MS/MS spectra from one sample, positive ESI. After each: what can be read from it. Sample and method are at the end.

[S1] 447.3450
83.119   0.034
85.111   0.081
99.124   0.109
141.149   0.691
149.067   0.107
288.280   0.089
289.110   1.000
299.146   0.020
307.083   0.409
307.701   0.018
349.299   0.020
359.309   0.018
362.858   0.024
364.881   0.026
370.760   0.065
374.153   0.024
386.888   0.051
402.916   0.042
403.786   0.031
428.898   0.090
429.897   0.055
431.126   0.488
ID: Tentative composition C28H47O4+. A better scan would help confirm this. Some main peaks are unassigned, so the spectrum may be mixed. It comes off at 82 s.

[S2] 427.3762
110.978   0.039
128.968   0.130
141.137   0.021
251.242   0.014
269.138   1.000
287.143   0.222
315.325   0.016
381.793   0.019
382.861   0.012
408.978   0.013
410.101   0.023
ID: The ion is C26H51O4+. A better scan would help confirm this. Some main peaks are unassigned, so the spectrum may be mixed. It comes off at 83 s.

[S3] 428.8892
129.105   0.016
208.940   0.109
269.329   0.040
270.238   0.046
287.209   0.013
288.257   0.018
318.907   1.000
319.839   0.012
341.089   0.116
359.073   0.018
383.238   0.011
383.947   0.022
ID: Reads as inorganic or metal-containing ion. Estimated probability 0.80. It comes off at 88 s.

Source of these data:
Sample origin: Mus musculus
MS platform: LTQ Orbitrap Velos
Preparation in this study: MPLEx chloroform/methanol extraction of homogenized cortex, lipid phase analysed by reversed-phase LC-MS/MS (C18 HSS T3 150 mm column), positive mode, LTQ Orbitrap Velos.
Strain: C57BL/6J
Method: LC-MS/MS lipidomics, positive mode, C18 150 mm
Treatment: mock (PBS)
Material: brain cortex
Time: 4 days
Extract: MPLEx chloroform/methanol, lipid phase
Study: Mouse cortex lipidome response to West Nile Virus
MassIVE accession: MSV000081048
